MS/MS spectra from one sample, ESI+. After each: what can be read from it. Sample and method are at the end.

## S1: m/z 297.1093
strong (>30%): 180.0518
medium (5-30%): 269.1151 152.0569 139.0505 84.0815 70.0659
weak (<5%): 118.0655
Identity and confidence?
Losses from the precursor: CO to 269.1151. Small ions: 139.0505 C6H7N2O2+, 84.0815 C5H10N+, 70.0659 C4H8N+. Formula candidates: C13H17N2O6+, score 0.20; C14H13N6O2+, score 0.10. Retention 9.5 min.

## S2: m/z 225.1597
strong (>30%): 225.1603 [precursor]
medium (5-30%): 189.1275 189.0907 183.0656 165.0912 [C10H13O2+ loss of C2H8N2] 161.0964 [C11H13O+ loss of CH8N2O] 155.0706 149.0964 [C10H13O+ loss of C2H8N2O] 147.0807 [C10H11O+ loss of C2H10N2O] 137.0963 [C9H13O+ loss of C3H8N2O] 119.0860 [C9H11+] 113.0602 [C6H9O2+] 105.0704 [C8H9+] 84.0815 [C5H10N+]
Identity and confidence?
Tentative composition C12H21N2O2+. This ion alone may not settle the call. Retention 9.6 min.

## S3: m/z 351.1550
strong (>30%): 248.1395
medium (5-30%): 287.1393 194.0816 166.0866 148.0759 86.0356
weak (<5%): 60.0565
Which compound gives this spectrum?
C17H23N2O6+; most likely C17H22N2O6 as [M+H]+. No structure assigned. Retention 9.6 min.

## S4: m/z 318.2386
strong (>30%): 188.0710 173.1287 [C8H17N2O2+] 118.1230 [C6H16NO+] 86.0970 [C5H12N+]
medium (5-30%): 301.1188 300.2288 [C15H30N3O3+ loss of H2O] 205.0976 170.0603 159.0919 [C10H11N2+] 144.0810 [C10H10N+] 143.0816 [C6H11N2O2+] 87.0559 [C3H7N2O+] 84.0815 [C5H10N+] 83.0862 [C6H11+]
Best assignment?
C15H32N3O4+; most likely C15H31N3O4 as [M+H]+. No structure assigned. Retention 9.6 min.

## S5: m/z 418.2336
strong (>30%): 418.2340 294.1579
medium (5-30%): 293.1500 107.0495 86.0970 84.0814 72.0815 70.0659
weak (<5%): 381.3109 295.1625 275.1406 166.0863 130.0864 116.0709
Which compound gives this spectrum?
Formula candidates: C22H32N3O5+, score 0.63. The first would be C22H31N3O5 as [M+H]+. Under C22H32N3O5+: fragment formulas: 293.1500 C15H21N2O4+, 116.0709 C5H10NO2+, 107.0495 C7H7O+, 86.0970 C5H12N+, 84.0814 C5H10N+, 72.0815 C4H10N+, 70.0659 C4H8N+. Retention 9.6 min.

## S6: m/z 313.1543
strong (>30%): 126.0552 [C6H8NO2+] 120.0811 [C8H10N+]
medium (5-30%): 188.0708 [C11H10NO2+] 184.0608 166.0864 [C9H12NO2+]
weak (<5%): 146.0602
What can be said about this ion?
Likely Phe-Phe, NC(Cc1ccccc1)C(=O)NC(Cc1ccccc1)C(=O)O or a close isomer (C18H20N2O3, [M+H]+). Retention 9.6 min.
Structure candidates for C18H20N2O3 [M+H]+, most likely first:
87% Phe-Phe, NC(Cc1ccccc1)C(=O)NC(Cc1ccccc1)C(=O)O
13% none of these

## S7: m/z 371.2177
strong (>30%): 353.2079 [C18H29N2O5+ loss of H2O] 307.2021 [C17H27N2O3+ loss of CH2O2 + H2O] 289.1917 [C17H25N2O2+ loss of CH6O4] 285.0103 91.0580 89.0603 [C4H9O2+] 84.0815 [C5H10N+] 73.0476
medium (5-30%): 355.0705 216.1387 133.0862 [C6H13O3+] 116.0710 [C5H10NO2+] 86.0971 [C5H12N+] 82.0658 [C5H8N+]
Identity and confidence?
Tentative composition C18H31N2O6+. Retention 9.7 min.

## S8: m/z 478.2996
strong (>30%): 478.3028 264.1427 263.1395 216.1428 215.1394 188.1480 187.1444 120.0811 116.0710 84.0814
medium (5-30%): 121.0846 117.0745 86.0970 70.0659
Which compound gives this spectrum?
Ion formula C26H41N2O6+; adduct and structure open. The selected precursor is its M+1 isotope peak. Retention 9.7 min.

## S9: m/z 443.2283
strong (>30%): 443.2300 [precursor] 208.0290 182.0498 131.1294 [C5H15N4+] 114.1029 [C5H12N3+] 86.0970 [C5H12N+] 72.0815 [C4H10N+]
medium (5-30%): 425.2190 [C23H29N4O4+ loss of H2O] 327.0871 [C16H13N3O5+•] 215.1395 [C10H19N2O3+] 187.1445 [C9H19N2O2+] 116.0710 [C5H10NO2+] 84.0814 [C5H10N+] 70.0659 [C4H8N+]
Best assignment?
C23H31N4O5+; most likely C23H30N4O5 as [M+H]+. No structure assigned. This scan alone may not settle the call. Retention 9.7 min.

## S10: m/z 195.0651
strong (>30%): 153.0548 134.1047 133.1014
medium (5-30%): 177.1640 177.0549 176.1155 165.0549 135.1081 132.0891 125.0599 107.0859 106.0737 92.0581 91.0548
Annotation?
C10H11O4+; most likely C10H10O4 as [M+H]+. No structure assigned. Much of the strong signal is not assigned to this ion. Retention 9.7 min.

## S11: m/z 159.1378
strong (>30%): 113.9641 113.0602 95.0861 [C7H11+ loss of C2H8O2] 95.0497 81.0706 [C6H9+ loss of C3H10O2] 67.0551 [C5H7+ loss of C4H12O2]
medium (5-30%): 141.0911 141.0549 123.1172 [C9H15+ loss of 2 H2O] 123.0809 99.0810 [C6H11O+ loss of C3H8O] 99.0445 89.0603 71.0500 [C4H7O+ loss of C5H12O]
What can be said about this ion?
C9H19O2+; most likely C9H18O2 as [M+H]+. No structure assigned. Retention 9.7 min.

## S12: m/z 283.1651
strong (>30%): 283.1656 [precursor] 188.0708 [C11H10NO2+ loss of C3H13NO2]
medium (5-30%): 247.1329 207.1019 [C12H15O3+ loss of C2H8N2O] 201.1277 187.1120 [C13H15O+ loss of CH8N2O3] 173.1327 [C13H17+] 161.0962 [C11H13O+] 159.1169 [C12H15+] 146.0602 [C9H8NO+] 133.0861 113.0600 [C6H9O2+] 95.0497 [C6H7O+] 89.0603
Identity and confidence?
Tentative composition C14H23N2O4+. This ion alone may not settle the call. Retention 9.7 min.

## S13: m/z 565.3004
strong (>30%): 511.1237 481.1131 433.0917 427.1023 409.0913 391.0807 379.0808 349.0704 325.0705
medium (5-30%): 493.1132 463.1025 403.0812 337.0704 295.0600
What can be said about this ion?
Tentative composition C26H41N6O8+. This spectrum alone may not be enough to confirm it. Much of the strong signal is not assigned to this ion. Retention 9.7 min.

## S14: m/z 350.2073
strong (>30%): 157.1339 [C8H17N2O+] 86.0971 [C5H12N+]
medium (5-30%): 248.1401 [C13H18N3O2+] 185.1292 [C9H17N2O2+] 166.0867 [C9H12NO2+] 120.0813 [C8H10N+] 84.0815 [C5H10N+] 70.0660 [C4H8N+]
weak (<5%): 116.0712 [C5H10NO2+] 110.0718 [C5H8N3+] 72.0817
What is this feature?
C18H28N3O4+; most likely C18H27N3O4 as [M+H]+. No structure assigned. Retention 9.7 min.
Structure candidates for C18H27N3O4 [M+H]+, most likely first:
8% Ala-Ile-Phe, CCC(C)C(NC(=O)C(C)N)C(=O)NC(Cc1ccccc1)C(=O)O
5% Leu-Ala-Phe, CC(C)CC(N)C(=O)NC(C)C(=O)NC(Cc1ccccc1)C(=O)O
87% none of these

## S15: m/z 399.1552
strong (>30%): 188.0709 [C11H10NO2+]
medium (5-30%): 207.0656 [C11H11O4+] 205.0977 [C11H13N2O2+] 195.0657 [C10H11O4+] 165.0550 [C9H9O3+] 146.0604 [C9H8NO+] 70.0660 [C4H8N+]
weak (<5%): 175.0394 116.0710 86.0971 84.0815 72.0816 [C4H10N+]
What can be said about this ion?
Tentative composition C21H23N2O6+. Retention 9.7 min.

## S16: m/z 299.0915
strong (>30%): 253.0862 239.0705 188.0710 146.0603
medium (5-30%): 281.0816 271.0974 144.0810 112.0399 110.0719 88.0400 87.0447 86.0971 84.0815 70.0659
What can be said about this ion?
Losses from the precursor: H2O to 281.0816, CH2O2 to 253.0862, C2H4O2 to 239.0705. Small ions: 144.0810 C10H10N+, 112.0399 C5H6NO2+, 88.0400 C3H6NO2+, 87.0447 C4H7O2+, 86.0971 C5H12N+, 84.0815 C5H10N+, 70.0659 C4H8N+. Retention 9.8 min.

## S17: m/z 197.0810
strong (>30%): 179.0705 [C10H11O3+ loss of H2O] 151.0392 [C8H7O3+ loss of C2H6O] 125.0600 [C7H9O2+ loss of C3H4O2] 73.0292 [C3H5O2+]
medium (5-30%): 197.0811 [precursor] 179.1063 151.0756 [C9H11O2+ loss of CH2O2] 141.0548 [C7H9O3+ loss of C3H4O] 139.0755 [C8H11O2+ loss of C2H2O2] 137.0963 137.0599 [C8H9O2+ loss of C2H4O2] 133.1014 113.0601 [C6H9O2+ loss of C4H4O2] 95.0861 [C7H11+]
Which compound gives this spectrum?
[M+H]+ of C10H12O4; a weak lead is beta-Hydroxypropiovanillone, COc1cc(C(=O)CCO)ccc1O or something close to it. Class: Organooxygen compounds. Retention 9.8 min.
Structure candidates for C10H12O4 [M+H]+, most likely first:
43% beta-Hydroxypropiovanillone, COc1cc(C(=O)CCO)ccc1O
3% 3-hydroxy-1-(3-hydroxy-4-methoxyphenyl)propan-1-one, COc1ccc(C(=O)CCO)cc1O
54% none of these

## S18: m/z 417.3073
strong (>30%): 231.2067 [C12H27N2O2+] 118.1229 [C6H16NO+] 86.0970 [C5H12N+]
medium (5-30%): 399.2984 [C20H39N4O4+ loss of H2O] 300.2283 [C15H30N3O3+] 213.1963 [C12H25N2O+] 187.1079 [C8H15N2O3+] 173.1286 [C8H17N2O2+] 169.0972 [C8H13N2O2+] 159.1129 [C7H15N2O2+] 128.1071 [C7H14NO+] 100.1125 [C6H14N+] 83.0862 [C6H11+] 72.0815 [C4H10N+]
Identity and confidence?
C20H41N4O5+; most likely C20H40N4O5 as [M+H]+. No structure assigned. Retention 9.8 min.

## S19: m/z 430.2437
strong (>30%): 216.1234 [C10H18NO4+]
medium (5-30%): 430.2438 [precursor] 159.0656 [C7H11O4+] 123.1172 [C9H15+] 115.0394 [C5H7O3+] 84.0815 [C5H10N+ tetrahydropyridinium (piperidine type)] 81.0706 [C6H9+] 72.0816 [C4H10N+] 70.0660 [C4H8N+]
weak (<5%): 242.1392 [C12H20NO4+] 176.0922 [C7H14NO4+] 102.0919 [C5H12NO+] 87.0924 86.0971 [C5H12N+]
Which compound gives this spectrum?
Likely COC(=O)CCC(=O)OCCN1C(C)(C)CC(OC(=O)CCC(=O)OC)CC1(C)C (C21H35NO8, [M+H]+). Retention 9.8 min.
Structure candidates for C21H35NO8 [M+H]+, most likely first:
75% COC(=O)CCC(=O)OCCN1C(C)(C)CC(OC(=O)CCC(=O)OC)CC1(C)C
25% none of these

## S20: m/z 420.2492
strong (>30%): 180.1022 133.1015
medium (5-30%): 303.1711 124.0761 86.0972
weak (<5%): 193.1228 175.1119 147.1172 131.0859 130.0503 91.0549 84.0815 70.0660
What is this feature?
Small ions: 133.1015 C10H13+, 86.0972 C5H12N+. Formula candidates: C22H34N3O5+, score 0.29. Retention 9.8 min.

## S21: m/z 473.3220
strong (>30%): 245.1864 [C12H25N2O3+] 86.0971 [C5H12N+]
medium (5-30%): 211.1319 193.1228 [C12H17O2+] 133.1015 [C10H13+] 84.0815 [C5H10N+] 70.0660 [C4H8N+]
weak (<5%): 199.1811 [C11H23N2O+] 169.0864 151.1122 132.1023 [C6H14NO2+] 130.0866 [C6H12NO2+] 116.0711
What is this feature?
Tentative composition C24H45N2O7+. Retention 9.8 min.

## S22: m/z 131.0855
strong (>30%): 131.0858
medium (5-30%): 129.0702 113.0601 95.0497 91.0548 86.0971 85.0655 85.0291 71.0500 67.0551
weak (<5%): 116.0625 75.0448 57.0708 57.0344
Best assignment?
Small ions: 129.0702 C10H9+, 91.0548 C7H7+, 67.0551 C5H7+, 57.0708 C4H9+. Commonly read as 91.0548 (benzyl or tropylium), though other structures fit. Retention 9.8 min.

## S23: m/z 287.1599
strong (>30%): 197.0450 116.0711 [C5H10NO2+]
medium (5-30%): 223.1811 197.1287 [C10H17N2O2+ loss of C3H6O3] 197.0812 [C10H13O4+ loss of C3H10N2O] 137.0601 [C8H9O2+] 132.1023 [C6H14NO2+] 128.0710 [C6H10NO2+] 111.1173 [C8H15+] 86.0971 [C5H12N+] 84.0815 [C5H10N+] 70.0660 [C4H8N+] 69.0708 [C5H9+] 60.0453 [C2H6NO+]
What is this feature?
Tentative composition C13H23N2O5+. Retention 9.8 min.

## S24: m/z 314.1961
strong (>30%): 314.1992 [precursor] 268.1299 128.0710 [C6H10NO2+]
medium (5-30%): 296.1894 268.1914 [C15H26NO3+ loss of CH2O2] 254.1756 [C14H24NO3+ loss of C2H4O2] 151.0506 126.0554 [C6H8NO2+] 120.0813 [C8H10N+] 116.0711 [C5H10NO2+] 114.0667 86.0971 [C5H12N+] 84.0816 [C5H10N+] 70.0660 [C4H8N+]
Identity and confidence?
C16H28NO5+; most likely C16H27NO5 as [M+H]+. No structure assigned. Retention 9.8 min.

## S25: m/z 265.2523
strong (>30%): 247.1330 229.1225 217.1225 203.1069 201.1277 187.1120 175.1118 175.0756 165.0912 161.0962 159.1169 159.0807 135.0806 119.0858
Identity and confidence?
Unassigned. Retention 9.9 min.

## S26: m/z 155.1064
strong (>30%): 140.0470 109.1017 [C8H13+ loss of CH2O2] 109.0653 [C7H9O+ loss of C2H6O] 95.0861 [C7H11+ loss of C2H4O2] 95.0498 [C6H7O+ loss of C3H8O] 81.0706 [C6H9+ loss of C3H6O2] 67.0551 [C5H7+ loss of C4H8O2]
medium (5-30%): 155.1067 [precursor] 137.0964 [C9H13O+ loss of H2O] 137.0603 123.0444 97.0653 [C6H9O+ loss of C3H6O] 93.0705 [C7H9+ loss of C2H6O2] 85.0655 [C5H9O+ loss of C4H6O]
Best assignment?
C9H15O2+; most likely C9H14O2 as [M+H]+. No structure assigned. Retention 9.9 min.

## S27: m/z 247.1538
strong (>30%): 229.1226 229.0974 211.1333 [C12H19O3+ loss of 2 H2O] 193.1227 [C12H17O2+ loss of 3 H2O] 183.1171 169.1226 [C10H17O2+ loss of C2H6O3] 151.1120 [C10H15O+ loss of C2H8O4] 147.1171 [C11H15+] 133.1015 [C10H13+] 119.0859 [C9H11+] 107.0861 [C8H11+] 95.0861 [C7H11+]
medium (5-30%): 175.1121 [C12H15O+ loss of H8O4] 105.0704 [C8H9+]
Identity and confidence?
C12H23O5+; most likely C12H22O5 as [M+H]+. No structure assigned. Retention 10.0 min.

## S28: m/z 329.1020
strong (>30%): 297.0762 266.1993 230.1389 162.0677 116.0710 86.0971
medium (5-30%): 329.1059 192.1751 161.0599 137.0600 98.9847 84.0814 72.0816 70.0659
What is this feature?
Losses from the precursor: CH4O to 297.0762. Small ions: 116.0710 C5H10NO2+, 86.0971 C5H12N+, 84.0814 C5H10N+, 72.0816 C4H10N+, 70.0659 C4H8N+. Commonly read as 86.0971 (leucine or isoleucine immonium), 70.0659 (proline immonium), though other structures fit. Retention 10.0 min.

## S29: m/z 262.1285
strong (>30%): 169.0862 [C9H13O3+ loss of C2H7NO3] 132.1022 [C6H14NO2+] 86.0971 [C5H12N+] 85.0291 [C4H5O2+]
medium (5-30%): 244.1542 227.1279 216.1234 [C10H18NO4+ loss of CH2O2] 209.1176 191.1070 181.1226 130.0654 [C9H8N+] 121.1016 [C9H13+] 109.0653 [C7H9O+] 101.0602 [C5H9O2+]
Annotation?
C11H20NO6+; most likely C11H19NO6 as [M+H]+. No structure assigned. Retention 10.0 min.

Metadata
Sample origin: Mus musculus
Mass spectrometer: Q-Exactive
Study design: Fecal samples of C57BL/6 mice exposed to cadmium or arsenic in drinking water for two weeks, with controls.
Material: feces
Medium: drinking water
Method: nanoLC Q-Exactive positive DDA
Time: 2 weeks exposure
Strain: C57BL/6
Project: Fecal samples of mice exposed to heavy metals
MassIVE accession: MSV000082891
